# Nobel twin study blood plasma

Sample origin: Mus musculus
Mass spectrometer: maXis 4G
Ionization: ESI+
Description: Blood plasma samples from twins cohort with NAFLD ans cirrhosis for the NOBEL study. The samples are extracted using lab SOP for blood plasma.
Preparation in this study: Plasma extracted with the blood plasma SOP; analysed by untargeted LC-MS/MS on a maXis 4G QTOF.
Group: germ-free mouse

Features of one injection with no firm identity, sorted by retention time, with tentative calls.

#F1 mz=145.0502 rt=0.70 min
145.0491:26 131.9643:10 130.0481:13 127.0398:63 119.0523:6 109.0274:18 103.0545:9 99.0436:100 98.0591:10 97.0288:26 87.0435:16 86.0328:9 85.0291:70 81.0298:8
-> The ion is C6H9O4+. This scan alone may not settle the call. Confidence 0.97.
Assigned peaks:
145.0491 precursor
127.0398 C6H7O3+ loss of H2O
97.0288 C5H5O2+ loss of CH4O2
85.0291 C4H5O2+ loss of C2H4O2

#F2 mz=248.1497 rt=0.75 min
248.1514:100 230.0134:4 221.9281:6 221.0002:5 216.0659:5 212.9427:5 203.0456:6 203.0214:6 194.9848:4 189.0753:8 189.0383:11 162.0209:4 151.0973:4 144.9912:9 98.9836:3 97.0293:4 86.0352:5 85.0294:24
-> Ion formula probably C11H22NO5+.

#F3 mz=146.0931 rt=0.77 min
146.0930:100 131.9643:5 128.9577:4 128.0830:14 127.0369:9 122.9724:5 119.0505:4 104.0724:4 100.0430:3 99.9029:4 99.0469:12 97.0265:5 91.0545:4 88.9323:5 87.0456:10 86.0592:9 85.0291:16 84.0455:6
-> Precursor loses H2O to 128.0830. By mass alone: 85.0291 C4H5O2+, 84.0455 C4H6NO+. Commonly read as 84.0455 (glutamate or glutamine fragment), though other structures fit. No confident formula. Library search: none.
